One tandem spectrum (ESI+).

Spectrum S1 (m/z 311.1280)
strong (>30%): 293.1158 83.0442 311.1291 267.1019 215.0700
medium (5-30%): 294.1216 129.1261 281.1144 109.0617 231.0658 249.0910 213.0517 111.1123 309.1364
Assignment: Ion C19H19O4+, likely [M+H]+ of C19H18O4; structure open. (p = 0.78). It comes off at 148 s.
Peaks: 213.0517: C13H9O3+ (C6H10O lost); 215.0700: C13H11O3+ (C6H8O lost); 231.0658: C13H11O4+ (C6H8 lost); 249.0910: C17H13O2+ (C2H6O2 lost); 267.1019: C17H15O3+ (C2H4O lost); 281.1144: C18H17O3+ (CH2O lost); 293.1158: C19H17O3+ (H2O lost); 311.1291: precursor

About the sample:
Organism or sample type: Homo sapiens
MS platform: maXis
Clinical group: healthy
Material: skin
Data set: DrugMetabolism
